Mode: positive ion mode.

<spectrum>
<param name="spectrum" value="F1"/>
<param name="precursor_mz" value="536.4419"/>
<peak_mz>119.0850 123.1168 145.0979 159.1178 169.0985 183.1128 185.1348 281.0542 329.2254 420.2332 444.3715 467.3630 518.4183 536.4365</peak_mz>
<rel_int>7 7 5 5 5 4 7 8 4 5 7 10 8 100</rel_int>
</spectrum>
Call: By mass alone: 123.1168 C9H15+, 119.0850 C9H11+. No formula scored well. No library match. Observed at 9.4 min.

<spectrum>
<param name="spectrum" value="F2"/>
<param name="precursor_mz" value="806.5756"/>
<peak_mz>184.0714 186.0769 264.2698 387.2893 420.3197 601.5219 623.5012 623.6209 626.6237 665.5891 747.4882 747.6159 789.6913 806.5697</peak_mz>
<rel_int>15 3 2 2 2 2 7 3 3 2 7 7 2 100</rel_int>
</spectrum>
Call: Ion C46H81NO8P+, likely [M+H]+ of C46H80NO8P; structure open. (p = 0.85). Observed at 8.1 min.

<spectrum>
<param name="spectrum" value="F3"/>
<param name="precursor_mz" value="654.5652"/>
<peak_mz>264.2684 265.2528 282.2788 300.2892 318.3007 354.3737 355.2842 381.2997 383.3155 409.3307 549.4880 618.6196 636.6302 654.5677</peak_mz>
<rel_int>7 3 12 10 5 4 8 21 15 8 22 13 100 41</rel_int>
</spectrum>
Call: Peaks explained: 549.4880 C35H65O4+, 381.2997 C23H41O4+. Ion formula probably C39H76NO6+. Observed at 8.4 min.

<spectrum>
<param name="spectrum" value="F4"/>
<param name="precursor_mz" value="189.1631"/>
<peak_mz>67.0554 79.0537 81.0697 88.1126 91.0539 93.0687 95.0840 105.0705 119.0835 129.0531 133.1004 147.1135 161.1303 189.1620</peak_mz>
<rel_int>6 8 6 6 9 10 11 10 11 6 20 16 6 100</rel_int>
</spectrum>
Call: Mass differences fit C2H4 to 161.1303, C4H8 to 133.1004. Composition C14H21+; not identified further. This scan alone may not settle the call. Observed at 10.9 min.

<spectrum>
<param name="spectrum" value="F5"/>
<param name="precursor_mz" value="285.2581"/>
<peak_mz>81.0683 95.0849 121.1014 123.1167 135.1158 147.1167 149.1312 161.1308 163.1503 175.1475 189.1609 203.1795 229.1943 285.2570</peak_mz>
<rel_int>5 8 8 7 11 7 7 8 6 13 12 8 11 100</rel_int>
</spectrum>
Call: Mass differences fit C4H8 to 229.1943. Tentatively pregnanediol, CC(O)C1CCC2C3CCC4CC(O)CCC4(C)C3CCC12C (C21H36O2, [M+H-2H2O]+). (p = 0.52). Observed at 10.9 min.
Ranked candidates for C21H36O2 [M+H-2H2O]+: pregnanediol, CC(O)C1CCC2C3CCC4CC(O)CCC4(C)C3CCC12C (0.52); none of these (0.48)

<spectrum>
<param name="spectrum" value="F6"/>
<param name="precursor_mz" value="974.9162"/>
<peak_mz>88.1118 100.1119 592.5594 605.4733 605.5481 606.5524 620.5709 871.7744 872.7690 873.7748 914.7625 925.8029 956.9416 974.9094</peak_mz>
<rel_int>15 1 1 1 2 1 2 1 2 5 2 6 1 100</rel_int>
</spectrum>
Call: By mass alone: 100.1119 C6H14N+, 88.1118 C5H14N+. No formula scored well. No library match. Observed at 10.9 min.

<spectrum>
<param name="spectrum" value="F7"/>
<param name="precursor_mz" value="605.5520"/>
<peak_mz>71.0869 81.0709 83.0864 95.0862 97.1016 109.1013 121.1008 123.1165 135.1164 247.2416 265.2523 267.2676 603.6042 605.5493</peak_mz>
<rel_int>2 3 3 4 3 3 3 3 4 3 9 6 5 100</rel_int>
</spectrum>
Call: Fragment formulas: 267.2676 C18H35O+, 265.2523 C18H33O+, 247.2416 C18H31+, 135.1164 C10H15+, 121.1008 C9H13+, 95.0862 C7H11+. Ion formula probably C39H73O4+. (p = 0.84). Observed at 10.8 min.

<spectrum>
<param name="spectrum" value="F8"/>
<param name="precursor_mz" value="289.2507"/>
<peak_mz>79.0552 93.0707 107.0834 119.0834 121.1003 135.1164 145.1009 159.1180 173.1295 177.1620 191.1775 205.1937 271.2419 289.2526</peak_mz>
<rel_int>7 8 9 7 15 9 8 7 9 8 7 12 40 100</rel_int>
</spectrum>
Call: Main product ions: 271.2419 C20H31+, 121.1003 C9H13+. A weak lead: FA 20:3, C20H34O2, [M+H-H2O]+. (p = 0.52). Observed at 10.5 min.

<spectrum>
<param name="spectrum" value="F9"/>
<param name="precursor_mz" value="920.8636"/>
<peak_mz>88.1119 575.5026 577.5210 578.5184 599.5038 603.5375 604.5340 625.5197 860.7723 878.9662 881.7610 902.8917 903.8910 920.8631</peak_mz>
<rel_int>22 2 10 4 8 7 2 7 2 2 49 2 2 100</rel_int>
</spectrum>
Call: Composition C58H114NO6+; not identified further. This scan alone may not settle the call. Observed at 10.6 min.

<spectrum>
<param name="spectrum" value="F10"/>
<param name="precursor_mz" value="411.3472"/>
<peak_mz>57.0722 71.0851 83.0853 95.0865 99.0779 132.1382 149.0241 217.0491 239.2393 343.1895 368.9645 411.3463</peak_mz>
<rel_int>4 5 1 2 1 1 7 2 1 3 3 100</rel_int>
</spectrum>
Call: By mass alone: 132.1382 C7H18NO+, 83.0853 C6H11+, 71.0851 C5H11+. No formula scored well. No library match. Observed at 8.8 min.

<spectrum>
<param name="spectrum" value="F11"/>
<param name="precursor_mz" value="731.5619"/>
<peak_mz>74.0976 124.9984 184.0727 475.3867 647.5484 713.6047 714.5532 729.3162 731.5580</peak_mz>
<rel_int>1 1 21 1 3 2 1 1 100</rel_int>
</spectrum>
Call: Ranked ion formulas (unconfirmed): C41H80O8P+ 0.37. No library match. Observed at 9.2 min.

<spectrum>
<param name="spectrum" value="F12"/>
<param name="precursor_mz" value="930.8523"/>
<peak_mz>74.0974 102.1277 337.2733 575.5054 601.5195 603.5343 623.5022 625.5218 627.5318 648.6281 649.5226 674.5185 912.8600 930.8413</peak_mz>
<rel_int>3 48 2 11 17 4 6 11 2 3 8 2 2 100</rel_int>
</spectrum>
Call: By mass alone: 102.1277 C6H16N+, 74.0974 C4H12N+. No formula scored well. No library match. Observed at 10.2 min.

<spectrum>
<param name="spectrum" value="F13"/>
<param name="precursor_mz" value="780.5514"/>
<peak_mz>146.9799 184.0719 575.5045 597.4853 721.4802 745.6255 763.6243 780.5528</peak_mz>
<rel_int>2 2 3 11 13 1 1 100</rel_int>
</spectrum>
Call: Ion C42H80NNaO8P+, likely [M+Na]+ of C42H80NO8P; structure open. Likely class: Glycerophospholipids. This scan alone may not settle the call. (p = 0.74). Observed at 11.7 min.

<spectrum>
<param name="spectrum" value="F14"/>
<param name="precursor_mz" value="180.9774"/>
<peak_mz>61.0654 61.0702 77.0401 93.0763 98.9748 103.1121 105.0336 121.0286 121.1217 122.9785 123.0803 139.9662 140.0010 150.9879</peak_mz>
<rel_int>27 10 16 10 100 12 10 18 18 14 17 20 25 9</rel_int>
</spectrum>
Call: No formula scored well. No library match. Observed at 11.5 min.

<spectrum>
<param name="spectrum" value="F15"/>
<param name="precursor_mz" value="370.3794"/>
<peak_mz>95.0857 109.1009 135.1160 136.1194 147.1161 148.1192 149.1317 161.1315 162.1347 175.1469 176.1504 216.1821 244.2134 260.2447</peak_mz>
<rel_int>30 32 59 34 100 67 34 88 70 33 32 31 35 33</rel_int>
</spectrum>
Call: By mass alone: 161.1315 C12H17+, 147.1161 C11H15+, 135.1160 C10H15+. No formula scored well. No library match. Observed at 10.5 min.

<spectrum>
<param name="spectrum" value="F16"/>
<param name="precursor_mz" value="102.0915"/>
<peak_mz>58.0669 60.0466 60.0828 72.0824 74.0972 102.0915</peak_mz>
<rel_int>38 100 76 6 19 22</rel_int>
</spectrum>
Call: Mass differences fit CO to 74.0972. Ion formula probably C5H12NO+. Observed at 9.1 min.

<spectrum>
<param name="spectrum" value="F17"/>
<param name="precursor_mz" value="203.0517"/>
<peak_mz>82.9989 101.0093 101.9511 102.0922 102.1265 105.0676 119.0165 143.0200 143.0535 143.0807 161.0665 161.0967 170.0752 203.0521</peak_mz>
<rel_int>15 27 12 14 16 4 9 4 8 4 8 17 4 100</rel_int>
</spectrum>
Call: No formula scored well. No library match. Observed at 11.7 min.

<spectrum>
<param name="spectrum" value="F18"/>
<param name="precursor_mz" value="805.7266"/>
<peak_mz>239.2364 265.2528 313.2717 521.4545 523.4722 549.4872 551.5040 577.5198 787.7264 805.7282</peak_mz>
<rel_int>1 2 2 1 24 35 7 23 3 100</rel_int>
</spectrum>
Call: Ion formula probably C51H97O6+. Observed at 10.3 min.

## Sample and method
Species: Homo sapiens
Study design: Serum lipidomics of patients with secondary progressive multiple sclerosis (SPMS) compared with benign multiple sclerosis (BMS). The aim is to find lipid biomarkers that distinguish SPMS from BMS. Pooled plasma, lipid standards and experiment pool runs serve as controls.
Preparation in this study: Serum lipid extraction.
Sample metadata: method: LC-QTOF positive mode; clinical group: benign multiple sclerosis; material: serum
Study: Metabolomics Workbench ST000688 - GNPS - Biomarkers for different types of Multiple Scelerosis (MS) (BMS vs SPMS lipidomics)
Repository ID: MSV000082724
